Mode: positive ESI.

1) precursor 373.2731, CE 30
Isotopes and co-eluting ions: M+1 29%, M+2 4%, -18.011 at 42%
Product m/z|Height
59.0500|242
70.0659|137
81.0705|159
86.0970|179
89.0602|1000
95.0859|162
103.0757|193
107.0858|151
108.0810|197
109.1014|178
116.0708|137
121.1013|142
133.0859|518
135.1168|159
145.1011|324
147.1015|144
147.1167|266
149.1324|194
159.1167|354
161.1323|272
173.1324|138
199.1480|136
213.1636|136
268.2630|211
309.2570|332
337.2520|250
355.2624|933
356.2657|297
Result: Neutral losses: H2O to 355.2624, 2 H2O to 337.2520, CH2O2 + H2O to 309.2570. Small ions: 173.1324 C13H17+, 161.1323 C12H17+, 159.1167 C12H15+, 149.1324 C11H17+, 147.1167 C11H15+, 145.1011 C11H13+, 135.1168 C10H15+, 121.1013 C9H13+, 116.0708 C5H10NO2+, 109.1014 C8H13+, 108.0810 C7H10N+, 107.0858 C8H11+, 95.0859 C7H11+, 89.0602 C4H9O2+, 86.0970 C5H12N+, 81.0705 C6H9+, 70.0659 C4H8N+, 59.0500 C3H7O+. Possible markers: 89.0602 (polyethylene glycol unit), 86.0970 (leucine or isoleucine immonium). No confident formula. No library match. Elutes at 136 s.

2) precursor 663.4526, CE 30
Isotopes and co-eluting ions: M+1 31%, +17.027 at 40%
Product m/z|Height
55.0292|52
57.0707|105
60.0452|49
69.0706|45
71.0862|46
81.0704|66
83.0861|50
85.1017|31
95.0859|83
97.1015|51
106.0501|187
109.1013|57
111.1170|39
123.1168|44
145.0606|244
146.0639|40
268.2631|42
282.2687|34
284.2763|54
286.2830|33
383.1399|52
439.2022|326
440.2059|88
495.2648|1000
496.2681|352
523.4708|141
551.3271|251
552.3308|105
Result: [M+H]+ of C42H63O4P; probably Tris(2,4-di-tert-butylphenyl)phosphate, CC(C)(C)c1ccc(OP(=O)(Oc2ccc(C(C)(C)C)cc2C(C)(C)C)Oc2ccc(C(C)(C)C)cc2C(C)(C)C)c(C(C)(C)C)c1 or a near isomer. Likely class: Organic phosphoric acids and derivatives. Elutes at 117 s.
Ranked candidates for C42H63O4P [M+H]+: Tris(2,4-di-tert-butylphenyl)phosphate, CC(C)(C)c1ccc(OP(=O)(Oc2ccc(C(C)(C)C)cc2C(C)(C)C)Oc2ccc(C(C)(C)C)cc2C(C)(C)C)c(C(C)(C)C)c1, p=43%; tris(2,6-ditert-butylphenyl) phosphate, CC(C)(C)c1cccc(C(C)(C)C)c1OP(=O)(Oc1c(C(C)(C)C)cccc1C(C)(C)C)Oc1c(C(C)(C)C)cccc1C(C)(C)C, p=11%; tris(2,3-ditert-butylphenyl) phosphate, CC(C)(C)c1cccc(OP(=O)(Oc2cccc(C(C)(C)C)c2C(C)(C)C)Oc2cccc(C(C)(C)C)c2C(C)(C)C)c1C(C)(C)C, p=11%; CC(C)(C)c1cc(OP(=O)(Oc2ccc(C(C)(C)C)cc2C(C)(C)C)Oc2ccc(C(C)(C)C)cc2C(C)(C)C)cc(C(C)(C)C)c1, p=3%; other, p=32%
Assigned peaks: 57.0707 = C4H9+; 69.0706 = C5H9+; 71.0862 = C5H11+; 81.0704 = C6H9+; 83.0861 = C6H11+; 95.0859 = C7H11+; 97.1015 = C7H13+; 109.1013 = C8H13+; 123.1168 = C9H15+; 383.1399 = C22H24O4P+; 439.2022 = C26H32O4P+; 495.2648 = C30H40O4P+ loss of C12H24; 551.3271 = C34H48O4P+ loss of C8H16

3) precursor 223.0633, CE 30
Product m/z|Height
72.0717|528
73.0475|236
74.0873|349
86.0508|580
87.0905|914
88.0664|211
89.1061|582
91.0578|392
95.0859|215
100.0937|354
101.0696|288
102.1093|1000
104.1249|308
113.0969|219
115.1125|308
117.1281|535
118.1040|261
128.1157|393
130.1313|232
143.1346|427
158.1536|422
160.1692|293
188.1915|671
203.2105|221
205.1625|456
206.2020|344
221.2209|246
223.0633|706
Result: Small ions: 115.1125 C7H15O+, 113.0969 C7H13O+, 95.0859 C7H11+. No confident formula. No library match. Elutes at 121 s.

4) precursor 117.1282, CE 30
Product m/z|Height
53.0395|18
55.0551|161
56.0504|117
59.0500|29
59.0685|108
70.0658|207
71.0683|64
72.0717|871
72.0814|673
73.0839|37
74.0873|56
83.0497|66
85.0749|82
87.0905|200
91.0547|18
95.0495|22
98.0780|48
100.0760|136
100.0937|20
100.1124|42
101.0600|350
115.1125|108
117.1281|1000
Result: Neutral losses: C2H7N to 72.0717. Small ions: 115.1125 C7H15O+, 72.0814 C4H10N+. No confident formula. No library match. Elutes at 120 s.

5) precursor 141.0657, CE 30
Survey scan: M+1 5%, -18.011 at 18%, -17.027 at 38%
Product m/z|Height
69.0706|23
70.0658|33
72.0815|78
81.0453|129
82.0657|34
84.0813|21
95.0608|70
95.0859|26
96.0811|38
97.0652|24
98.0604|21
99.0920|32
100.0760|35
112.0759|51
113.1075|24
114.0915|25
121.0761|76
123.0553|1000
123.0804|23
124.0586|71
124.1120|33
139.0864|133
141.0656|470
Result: Ion C6H9N2O2+, likely [M+H]+ of C6H8N2O2; structure open. This scan alone may not settle the call. Elutes at 146 s.
Ranked candidates for C6H8N2O2 [M+H]+: imidazole propionate, O=C(O)CCc1c[nH]cn1, p=22%; other, p=78%
Assigned peaks: 81.0453 = C4H5N2+ loss of C2H4O2; 95.0608 = C5H7N2+ loss of CH2O2; 123.0553 = C6H7N2O+ loss of H2O; 141.0656 = precursor

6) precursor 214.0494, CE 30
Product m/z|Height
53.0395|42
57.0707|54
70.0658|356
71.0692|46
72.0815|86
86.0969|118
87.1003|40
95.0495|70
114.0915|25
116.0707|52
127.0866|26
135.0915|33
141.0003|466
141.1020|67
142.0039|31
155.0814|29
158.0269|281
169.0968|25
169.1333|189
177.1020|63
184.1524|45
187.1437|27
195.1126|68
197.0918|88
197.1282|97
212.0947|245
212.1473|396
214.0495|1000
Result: Small ions: 135.0915 C8H11N2+, 116.0707 C5H10NO2+, 95.0495 C6H7O+, 72.0815 C4H10N+, 70.0658 C4H8N+, 57.0707 C4H9+, 53.0395 C4H5+. Possible markers: 70.0658 (proline immonium). No confident formula. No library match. The spectrum may be mixed. Elutes at 149 s.

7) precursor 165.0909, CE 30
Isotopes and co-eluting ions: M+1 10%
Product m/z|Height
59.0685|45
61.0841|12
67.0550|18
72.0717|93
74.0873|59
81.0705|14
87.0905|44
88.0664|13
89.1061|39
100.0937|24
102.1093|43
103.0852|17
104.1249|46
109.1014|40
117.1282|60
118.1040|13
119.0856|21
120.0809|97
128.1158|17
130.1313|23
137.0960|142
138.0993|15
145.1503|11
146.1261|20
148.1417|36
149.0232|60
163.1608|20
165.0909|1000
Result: Neutral losses: CO to 137.0960, CH2O2 to 119.0856. Small ions: 120.0809 C8H10N+, 119.0856 C9H11+, 109.1014 C8H13+, 81.0705 C6H9+, 67.0550 C5H7+. Possible markers: 120.0809 (phenylalanine immonium). No confident formula. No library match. Elutes at 123 s.

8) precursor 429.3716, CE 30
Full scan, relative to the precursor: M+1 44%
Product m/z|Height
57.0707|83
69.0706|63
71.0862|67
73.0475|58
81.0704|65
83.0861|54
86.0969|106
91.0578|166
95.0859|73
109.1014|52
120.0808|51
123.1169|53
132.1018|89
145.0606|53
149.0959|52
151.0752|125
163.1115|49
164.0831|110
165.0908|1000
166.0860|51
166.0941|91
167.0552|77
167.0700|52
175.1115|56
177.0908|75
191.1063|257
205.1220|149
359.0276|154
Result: Small ions: 145.0606 C5H9N2O3+, 123.1169 C9H15+, 120.0808 C8H10N+, 109.1014 C8H13+, 95.0859 C7H11+, 86.0969 C5H12N+, 83.0861 C6H11+, 81.0704 C6H9+, 71.0862 C5H11+, 69.0706 C5H9+, 57.0707 C4H9+. No confident formula. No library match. Elutes at 118 s.

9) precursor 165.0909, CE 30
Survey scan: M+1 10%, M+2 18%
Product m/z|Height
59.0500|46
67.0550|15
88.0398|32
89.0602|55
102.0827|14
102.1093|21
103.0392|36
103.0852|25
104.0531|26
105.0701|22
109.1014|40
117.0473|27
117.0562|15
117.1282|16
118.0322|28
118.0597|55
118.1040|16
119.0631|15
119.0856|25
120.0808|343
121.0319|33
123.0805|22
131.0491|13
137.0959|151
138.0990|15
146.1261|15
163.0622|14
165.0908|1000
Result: Neutral losses: CO to 137.0959. Small ions: 120.0808 C8H10N+, 119.0856 C9H11+, 109.1014 C8H13+, 105.0701 C8H9+, 89.0602 C4H9O2+, 59.0500 C3H7O+. Possible markers: 120.0808 (phenylalanine immonium), 89.0602 (polyethylene glycol unit). No confident formula. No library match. Elutes at 146 s.

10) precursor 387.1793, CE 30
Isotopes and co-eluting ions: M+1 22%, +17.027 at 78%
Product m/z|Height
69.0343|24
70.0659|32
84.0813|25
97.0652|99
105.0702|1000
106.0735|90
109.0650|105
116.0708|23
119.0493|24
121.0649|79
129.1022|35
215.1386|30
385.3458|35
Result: Ion C22H27O6+, likely [M+H]+ of C22H26O6; structure open. Elutes at 149 s.
Ranked candidates for C22H26O6 [M+H]+: Cc1ccc(C2OC3COC(c4ccc(C)cc4)OC3C(C(O)CO)O2)cc1, p=51%; Cc1ccc(C2OCC(C3OC(c4ccc(C)cc4)OC3C(O)CO)O2)cc1, p=5%; Cc1ccc(C2OCC(C(O)C(O)C3COC(c4ccc(C)cc4)O3)O2)cc1, p=4%; other, p=40%
Assigned peaks: 97.0652 = C6H9O+; 105.0702 = C8H9+; 109.0650 = C7H9O+; 121.0649 = C8H9O+

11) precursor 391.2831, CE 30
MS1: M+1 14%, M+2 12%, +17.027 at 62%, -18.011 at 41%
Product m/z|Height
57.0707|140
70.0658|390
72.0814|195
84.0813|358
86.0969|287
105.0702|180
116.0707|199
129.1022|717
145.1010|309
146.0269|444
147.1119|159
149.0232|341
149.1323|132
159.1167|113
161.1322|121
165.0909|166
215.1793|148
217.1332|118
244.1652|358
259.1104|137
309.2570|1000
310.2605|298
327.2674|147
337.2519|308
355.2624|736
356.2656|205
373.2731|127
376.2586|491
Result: Neutral losses: H2O to 373.2731, 2 H2O to 355.2624, 3 H2O to 337.2519, CH2O2 + H2O to 327.2674. Small ions: 161.1322 C12H17+, 159.1167 C12H15+, 149.1323 C11H17+, 145.1010 C11H13+, 116.0707 C5H10NO2+, 105.0702 C8H9+, 86.0969 C5H12N+, 84.0813 C5H10N+, 72.0814 C4H10N+, 70.0658 C4H8N+, 57.0707 C4H9+. Possible markers: 86.0969 (leucine or isoleucine immonium), 84.0813 (lysine or pipecolate immonium), 70.0658 (proline immonium). No confident formula. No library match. Elutes at 147 s.

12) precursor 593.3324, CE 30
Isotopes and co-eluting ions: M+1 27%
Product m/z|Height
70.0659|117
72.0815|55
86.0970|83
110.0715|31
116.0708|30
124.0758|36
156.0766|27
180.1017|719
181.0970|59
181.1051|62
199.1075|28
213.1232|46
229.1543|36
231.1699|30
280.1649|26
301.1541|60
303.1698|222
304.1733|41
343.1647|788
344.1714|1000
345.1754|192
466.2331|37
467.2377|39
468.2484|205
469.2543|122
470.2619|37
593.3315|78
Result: [M+H]+ of C33H44N4O6; best candidate, uncertain: Urobilinogen, CCC1=C(C)C(Cc2[nH]c(Cc3[nH]c(CC4NC(=O)C(C)=C4CC)c(C)c3CCC(=O)O)c(CCC(=O)O)c2C)NC1=O. Likely class: Tetrapyrroles and derivatives. Elutes at 136 s.
Ranked candidates for C33H44N4O6 [M+H]+: Urobilinogen, CCC1=C(C)C(Cc2[nH]c(Cc3[nH]c(CC4NC(=O)C(C)=C4CC)c(C)c3CCC(=O)O)c(CCC(=O)O)c2C)NC1=O, p=58%; CCC=C(C)C(Cc1[nH]c(C=C2N=C(CC3NC(=O)C(C)=C3CC)C(C)=C2CCC(=O)O)c(CCC(=O)O)c1C)NC=O, p=5%; other, p=37%
Assigned peaks: 70.0659 = C4H8N+; 72.0815 = C4H10N+; 86.0970 = C5H12N+; 180.1017 = C10H14NO2+; 181.0970 = C9H13N2O2+; 213.1232 = C10H17N2O3+; 301.1541 = C17H21N2O3+; 303.1698 = C17H23N2O3+; 343.1647 = C19H23N2O4+; 344.1714 = C14H24N4O6+•; 468.2484 = C26H34N3O5+ loss of C7H11NO; 593.3315 = precursor

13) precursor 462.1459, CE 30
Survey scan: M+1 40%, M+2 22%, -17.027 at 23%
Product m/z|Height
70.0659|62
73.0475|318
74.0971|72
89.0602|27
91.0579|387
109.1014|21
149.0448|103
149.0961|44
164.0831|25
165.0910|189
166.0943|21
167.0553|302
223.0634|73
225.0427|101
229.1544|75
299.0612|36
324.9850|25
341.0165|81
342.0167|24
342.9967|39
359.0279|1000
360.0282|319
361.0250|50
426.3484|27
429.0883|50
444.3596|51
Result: Likely siloxane background ion. Elutes at 131 s.

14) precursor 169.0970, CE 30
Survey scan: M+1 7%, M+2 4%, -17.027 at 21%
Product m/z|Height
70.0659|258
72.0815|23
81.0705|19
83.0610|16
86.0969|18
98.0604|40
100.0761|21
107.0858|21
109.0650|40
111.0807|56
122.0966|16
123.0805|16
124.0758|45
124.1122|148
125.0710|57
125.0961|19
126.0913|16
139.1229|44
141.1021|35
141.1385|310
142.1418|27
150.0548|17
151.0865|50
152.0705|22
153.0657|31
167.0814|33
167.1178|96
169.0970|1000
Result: Ion C8H13N2O2+, likely [M+H]+ of C8H12N2O2; structure open. Elutes at 143 s.

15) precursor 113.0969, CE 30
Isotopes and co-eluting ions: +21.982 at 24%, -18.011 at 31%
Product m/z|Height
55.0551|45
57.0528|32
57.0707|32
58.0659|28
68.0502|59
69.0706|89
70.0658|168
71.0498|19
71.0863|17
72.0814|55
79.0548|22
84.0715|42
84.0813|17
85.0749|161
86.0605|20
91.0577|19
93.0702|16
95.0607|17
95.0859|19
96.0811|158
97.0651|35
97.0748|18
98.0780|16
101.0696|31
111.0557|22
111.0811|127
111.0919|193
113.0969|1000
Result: Small ions: 111.0811 C7H11O+, 97.0651 C6H9O+, 95.0859 C7H11+, 84.0813 C5H10N+, 72.0814 C4H10N+, 71.0863 C5H11+, 71.0498 C4H7O+, 70.0658 C4H8N+, 69.0706 C5H9+, 68.0502 C4H6N+, 58.0659 C3H8N+, 57.0707 C4H9+, 55.0551 C4H7+. Possible markers: 70.0658 (proline immonium). No confident formula. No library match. Elutes at 118 s.

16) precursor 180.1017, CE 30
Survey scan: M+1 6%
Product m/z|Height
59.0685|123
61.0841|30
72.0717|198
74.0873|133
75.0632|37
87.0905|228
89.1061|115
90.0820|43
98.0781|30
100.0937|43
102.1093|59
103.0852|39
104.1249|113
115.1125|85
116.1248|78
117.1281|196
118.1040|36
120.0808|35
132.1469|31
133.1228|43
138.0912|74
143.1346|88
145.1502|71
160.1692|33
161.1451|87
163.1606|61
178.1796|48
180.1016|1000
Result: Ion C10H14NO2+, likely [M+H]+ of C10H13NO2; structure open. Some main peaks are unassigned, so the spectrum may be mixed. Elutes at 123 s.

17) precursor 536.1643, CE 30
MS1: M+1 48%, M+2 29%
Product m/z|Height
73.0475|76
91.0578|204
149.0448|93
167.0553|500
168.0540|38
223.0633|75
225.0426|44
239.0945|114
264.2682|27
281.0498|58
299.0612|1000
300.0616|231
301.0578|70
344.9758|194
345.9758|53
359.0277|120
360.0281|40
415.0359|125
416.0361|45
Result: Likely siloxane background ion. Elutes at 149 s.

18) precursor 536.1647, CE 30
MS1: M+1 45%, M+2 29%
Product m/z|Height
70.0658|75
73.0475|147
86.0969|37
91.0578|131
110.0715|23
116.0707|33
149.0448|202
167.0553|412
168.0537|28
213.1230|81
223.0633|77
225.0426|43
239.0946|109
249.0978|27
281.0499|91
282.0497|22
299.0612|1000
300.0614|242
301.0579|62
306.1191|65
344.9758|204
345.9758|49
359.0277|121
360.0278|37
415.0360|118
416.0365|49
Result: Likely siloxane background ion. Elutes at 137 s.

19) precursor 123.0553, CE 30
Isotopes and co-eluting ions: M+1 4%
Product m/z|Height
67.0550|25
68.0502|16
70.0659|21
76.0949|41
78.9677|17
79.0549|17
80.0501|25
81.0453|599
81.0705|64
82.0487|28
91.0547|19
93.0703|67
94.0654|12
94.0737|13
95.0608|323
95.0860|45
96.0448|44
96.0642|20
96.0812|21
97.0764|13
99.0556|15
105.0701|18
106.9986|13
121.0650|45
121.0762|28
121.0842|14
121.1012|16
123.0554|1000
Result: Ion C6H7N2O+, likely [M+H]+ of C6H6N2O; structure open. Elutes at 148 s.
Ranked candidates: 2-Acetylpyrazine, CC(=O)c1cnccn1 as [M+H]+, p=30%; imidazole propionate, O=C(O)CCc1c[nH]cn1 as [M+H-H2O]+, p=7%; other, p=63%
Assigned peaks: 67.0550 = C5H7+ loss of CN2O; 80.0501 = C5H6N+ loss of HNCO; 81.0453 = C4H5N2+ loss of C2H2O; 95.0608 = C5H7N2+ loss of CO; 96.0448 = C5H6NO+ loss of HCN; 123.0554 = precursor

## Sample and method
Organism or sample type: Mus musculus gut microbiota
Acquired on: Thermo Q Exactive Orbitrap
Study design: Fecal microbiota from mice were cultured anaerobically with 13C-labelled inulin or 13C-cellulose to trace fiber-derived metabolites. The design pairs each mouse sample across the two fibers, and the culture medium was analysed by stable isotope-resolved metabolomics.
This injection: treatment: 13C-cellulose; time: 24 h; material: culture medium of fecal microbiota; dose: 4 g/L; method: HILIC positive mode
Data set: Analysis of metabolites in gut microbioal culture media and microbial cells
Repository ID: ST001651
